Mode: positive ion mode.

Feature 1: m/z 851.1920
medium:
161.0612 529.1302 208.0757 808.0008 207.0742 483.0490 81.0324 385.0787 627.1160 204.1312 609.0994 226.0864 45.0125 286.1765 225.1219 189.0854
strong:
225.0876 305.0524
Best ion formula, uncertain: C30H41N6O19P2+. (p = 0.58). Retention time: 2.8 min.
Structure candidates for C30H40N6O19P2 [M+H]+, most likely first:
- Cc1cn(C2CC(O)C(COP(=O)(O)OC3CC(n4cc(C)c(=O)[nH]c4=O)OC3COP(=O)(O)OC3CC(n4cc(C)c(=O)[nH]c4=O)OC3CO)O2)c(=O)[nH]c1=O, p=0.37
- Cc1cn(C2CC(O)C(COP(=O)(O)OC(C3OC(n4cc(C)c(=O)[nH]c4=O)CC3O)P(=O)(O)OCC3OC(n4cc(C)c(=O)[nH]c4=O)CC3O)O2)c(=O)[nH]c1=O, p=0.12
- Cc1cn(C2CC(O)C(COP(=O)(O)OCC3OC(n4cc(C)c(=O)[nH]c4=O)CC3(O)P(=O)(O)OCC3OC(n4cc(C)c(=O)[nH]c4=O)CC3O)O2)c(=O)[nH]c1=O, p=0.05
- other, p=0.46

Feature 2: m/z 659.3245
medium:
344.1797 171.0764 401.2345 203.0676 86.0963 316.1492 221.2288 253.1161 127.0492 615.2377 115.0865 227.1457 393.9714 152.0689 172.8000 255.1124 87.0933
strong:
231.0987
Low-mass fragments fit 115.0865 C5H11N2O+, 86.0963 C5H12N+. Often a marker: 86.0963 (leucine or isoleucine immonium); isomers are possible. Retention time: 3.2 min.

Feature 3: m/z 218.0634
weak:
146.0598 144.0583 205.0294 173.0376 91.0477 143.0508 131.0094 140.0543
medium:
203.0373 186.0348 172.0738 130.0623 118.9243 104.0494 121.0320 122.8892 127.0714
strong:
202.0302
Best ion formula, uncertain: C12H12NOS+. Some main peaks are unassigned, so the spectrum may be mixed. Retention time: 3.8 min.

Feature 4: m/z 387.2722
weak:
207.1365 219.1549 229.0548 91.0553 [C7H7+] 179.1281 193.0751 195.0717 205.1670 218.0968 213.0216 358.1276 385.0576 93.0694 [C7H9+] 149.0298
medium:
178.1205 [C9H17NNaO+] 206.1323 204.0996 [C10H15NNaO2+]
strong:
205.1321
Best ion formula, uncertain: C20H36N4NaO2+. A better scan would help confirm this. (p = 0.76). Retention time: 3.9 min.

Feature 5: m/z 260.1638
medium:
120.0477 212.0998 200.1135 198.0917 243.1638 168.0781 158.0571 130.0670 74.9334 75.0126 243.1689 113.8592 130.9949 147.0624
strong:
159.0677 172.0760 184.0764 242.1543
Ranked ion formulas (unconfirmed): C16H22NO2+ (34% of fragment height). Top candidate: [M+H]+ of C16H21NO2. Assuming C16H22NO2+: peaks explained: 242.1543 C16H20NO+, 198.0917 C13H12NO+, 172.0760 C11H10NO+. Neutral losses: H2O to 242.1543. Retention time: 4.5 min.

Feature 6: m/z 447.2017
weak:
136.0583 139.0799 307.1615 106.0707 166.1675 299.1192 303.1561 328.1863 177.0987 221.1548 [C14H21O2+] 225.1546 337.0173 384.0715 115.0438
medium:
123.0789 134.0646 105.0719
strong:
133.0653 [C9H9O+]
Best ion formula, uncertain: C24H31O8+. (p = 0.84). Retention time: 5.4 min.

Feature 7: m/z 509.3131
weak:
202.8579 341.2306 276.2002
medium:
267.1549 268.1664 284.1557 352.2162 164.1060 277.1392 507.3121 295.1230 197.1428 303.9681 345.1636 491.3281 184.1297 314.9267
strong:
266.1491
Best ion formula, uncertain: C32H42N2NaO2+. Another ion of the same compound would help confirm this. Retention time: 5.4 min.

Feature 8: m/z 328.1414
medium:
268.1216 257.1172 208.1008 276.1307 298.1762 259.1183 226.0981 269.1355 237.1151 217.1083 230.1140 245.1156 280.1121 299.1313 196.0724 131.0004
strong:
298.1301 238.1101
Neutral losses: CH2O to 298.1301, C2H4O2 to 268.1216. Retention time: 5.5 min.

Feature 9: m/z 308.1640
medium:
208.0788 210.0897 196.0764 [C13H10NO+] 177.0433 223.0975 265.1055 234.0891 251.1241 197.0823 236.1091 [C16H14NO+ (loss of C4H8O)] 168.0782 211.0930 291.1961
strong:
222.0923 [C15H12NO+ (loss of C5H10O)] 209.0848 250.0871 [C16H12NO2+ (loss of C4H10)] 308.1669 [C20H22NO2+ precursor] 251.0944
Likely formula C20H21NO2 ([M+H]+, ion C20H22NO2+). (p = 0.75). Retention time: 5.9 min.
Structure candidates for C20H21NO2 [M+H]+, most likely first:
- CCCn1c2cc(O)c(CC)cc2c2c3c(ccc21)C(=O)CC3, p=0.10
- 2-(4-ethoxyphenyl)-5-propan-2-yl-1H-indole-3-carbaldehyde, CCOc1ccc(-c2[nH]c3ccc(C(C)C)cc3c2C=O)cc1, p=0.04
- 2-(2-ethoxy-5-propan-2-ylphenyl)indolizine-3-carbaldehyde, CCOc1ccc(C(C)C)cc1-c1cc2ccccn2c1C=O, p=0.03
- other, p=0.83

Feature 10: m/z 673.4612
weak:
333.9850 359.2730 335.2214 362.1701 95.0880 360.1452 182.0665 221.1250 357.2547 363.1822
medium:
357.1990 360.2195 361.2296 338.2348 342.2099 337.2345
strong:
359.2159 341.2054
Ranked ion formulas (unconfirmed): C35H65N2O10+ (93% of fragment height). Retention time: 6.0 min.

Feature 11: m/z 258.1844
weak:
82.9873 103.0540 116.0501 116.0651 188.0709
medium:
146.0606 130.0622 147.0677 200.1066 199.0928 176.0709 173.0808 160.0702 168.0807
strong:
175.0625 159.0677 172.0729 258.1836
The ion is C17H24NO+. A better scan would help confirm this. Some main peaks are unassigned, so the spectrum may be mixed. Retention time: 6.0 min.

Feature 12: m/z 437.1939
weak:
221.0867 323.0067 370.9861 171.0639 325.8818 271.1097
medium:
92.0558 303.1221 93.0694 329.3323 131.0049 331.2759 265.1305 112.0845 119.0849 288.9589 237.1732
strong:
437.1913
Best ion formula, uncertain: C24H30NaO6+. A better scan would help confirm this. Retention time: 6.1 min.

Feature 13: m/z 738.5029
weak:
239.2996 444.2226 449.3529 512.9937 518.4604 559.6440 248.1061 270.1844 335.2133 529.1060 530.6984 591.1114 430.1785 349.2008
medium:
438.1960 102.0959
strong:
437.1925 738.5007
Best ion formula, uncertain: C41H73NO8P+. A better scan would help confirm this. Retention time: 6.2 min.

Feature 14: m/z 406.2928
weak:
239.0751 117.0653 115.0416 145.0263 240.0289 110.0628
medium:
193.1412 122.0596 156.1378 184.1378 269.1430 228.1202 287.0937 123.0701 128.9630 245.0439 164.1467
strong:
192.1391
Low-mass fragments fit 117.0653 C4H9N2O2+. Retention time: 6.4 min.

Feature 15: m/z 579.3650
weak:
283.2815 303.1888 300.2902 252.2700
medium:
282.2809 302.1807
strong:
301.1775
The ion is C34H52NaO6+. A better scan would help confirm this. (p = 0.92). Retention time: 6.5 min.

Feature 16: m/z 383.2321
weak:
208.1006 84.0774 153.1221
medium:
197.0723 [C12H9N2O+] 135.1161 [C10H15+] 213.0991 324.1691 324.3225 196.9417 211.0884 [C13H11N2O+] 144.0773 82.9475 250.8626 99.0538 163.1092 [C6H15N2O3+] 188.0724 227.1812 [C17H23+]
strong:
212.0952
Best ion formula, uncertain: C23H31N2O3+. A better scan would help confirm this. (p = 0.74). Retention time: 6.6 min.
Structure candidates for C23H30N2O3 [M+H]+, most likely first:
- CCC(C)C(=O)C(CCC(C)=O)C(=N)c1c(O)ccc2cc(N(C)C)ccc12, p=0.24
- other, p=0.76

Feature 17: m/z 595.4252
weak:
315.1969 149.1316 [C11H17+] 320.1919 269.2090 166.8624 280.1086 347.1974 279.0848 300.2880 [C18H38NO2+] 252.2652 359.1211 280.8943 321.2333 [C22H29N2+] 337.2358
medium:
299.2202 297.2026 282.2832
strong:
298.2159 [C20H28NO+]
Best ion formula, uncertain: C40H55N2O2+. A better scan would help confirm this. (p = 0.79). Retention time: 6.6 min.

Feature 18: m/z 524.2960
medium:
230.0665 [C9H12NO6+] 339.2863 265.2527 [C18H33O+] 413.2625 155.0086 340.2904 387.2958 124.9405 98.9815 283.6966 363.1255 228.0901 233.0796 316.2119 [C16H30NO5+] 356.0990 110.0732 116.9965
strong:
184.0730 [C5H15NO4P+]
A weak lead: LPS 18:1, C24H46NO9P, [M+H]+. A better scan would help confirm this. (p = 0.66). Retention time: 6.8 min.

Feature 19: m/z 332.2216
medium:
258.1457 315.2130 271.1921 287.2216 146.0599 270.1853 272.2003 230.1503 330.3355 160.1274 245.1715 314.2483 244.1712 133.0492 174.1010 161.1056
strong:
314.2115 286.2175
The ion is C20H30NO3+. Retention time: 7.1 min.

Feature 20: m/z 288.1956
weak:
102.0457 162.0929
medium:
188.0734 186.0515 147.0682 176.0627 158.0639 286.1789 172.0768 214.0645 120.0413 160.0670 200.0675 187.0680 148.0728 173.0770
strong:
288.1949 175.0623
The ion is C18H26NO2+. Retention time: 7.1 min.

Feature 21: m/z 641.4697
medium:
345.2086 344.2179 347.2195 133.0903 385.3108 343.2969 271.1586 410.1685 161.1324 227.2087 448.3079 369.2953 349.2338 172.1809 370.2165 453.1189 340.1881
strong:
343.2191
Low-mass fragments fit 172.1809 C9H22N3+, 161.1324 C12H17+. Retention time: 7.2 min.

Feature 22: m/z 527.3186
weak:
212.1334 358.1881 187.0564 [C6H12NaO5+] 269.1511 358.2209 357.9920 123.1207 191.0117 362.7089 104.1057 141.0914 [C8H13O2+] 209.1256 251.1366
medium:
211.1295 [C10H20NaO3+] 382.2627
strong:
527.3199 [C26H48NaO9+ precursor] 381.2622 [C20H38NaO5+] 357.1914
[M+Na]+ of C26H48O9; probably Rha-C10-C10, CCCCCCCC(CC(=O)O)OC(=O)CC(CCCCCCC)OC1OC(C)C(O)C(O)C1O or a near isomer. (p = 0.75). Retention time: 7.4 min.
Structure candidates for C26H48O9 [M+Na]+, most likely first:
- Rha-C10-C10, CCCCCCCC(CC(=O)O)OC(=O)CC(CCCCCCC)OC1OC(C)C(O)C(O)C1O, p=0.43
- CC1OC(OCCCCCCCCCC(=O)OCCCCCCCCCC(=O)O)C(O)C(O)C1O, p=0.08
- CCCCCCCCC(OC(=O)CC(CCCCCCC)OC1OC(C)C(O)C(O)C1O)C(=O)O, p=0.03
- other, p=0.46

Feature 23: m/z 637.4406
weak:
351.1576 [C17H23N2O6+] 545.0683 635.4136 106.0502 [C3H8NO3+] 342.2409 [C22H32NO2+]
medium:
342.2091 319.2281 [C20H31O3+] 132.0994 122.1654 265.2537 [C18H33O+] 252.2281 291.2361 543.2830 330.0869 247.0959 [C14H15O4+] 388.2199 337.1925
strong:
341.2064 [C17H29N2O5+]
Best ion formula, uncertain: C35H61N2O8+. A better scan would help confirm this. (p = 0.78). Retention time: 7.5 min.

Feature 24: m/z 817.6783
weak:
420.3028 171.1449 69.0236 178.1504 420.3141 104.1082 [C5H14NO+] 453.2378 193.1358 408.2468 469.3586 80.9483 518.3244 648.4219 223.0565
medium:
185.0734 341.2057 359.2683
strong:
184.0742
A weak lead: PC O-38:2, C46H90NO7P, [M+NH4]+. (p = 0.58). Retention time: 7.5 min.

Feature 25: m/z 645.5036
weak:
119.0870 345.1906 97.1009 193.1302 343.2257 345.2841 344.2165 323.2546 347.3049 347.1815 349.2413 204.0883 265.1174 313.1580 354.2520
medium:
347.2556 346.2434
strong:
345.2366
Ranked ion formulas (unconfirmed): C35H69N2O8+ (87% of fragment height). Low-mass fragments fit 97.1009 C7H13+. Retention time: 7.6 min.

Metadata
Species named by the depositors: Homo sapiens
MS platform: maXis
Preparation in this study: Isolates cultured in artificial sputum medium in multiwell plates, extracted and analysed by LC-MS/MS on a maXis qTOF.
Medium: artificial sputum medium
Material: culture
Title: CF Strains ASM Media
Tags: Cystic Fibrosis, isolates, pathogen
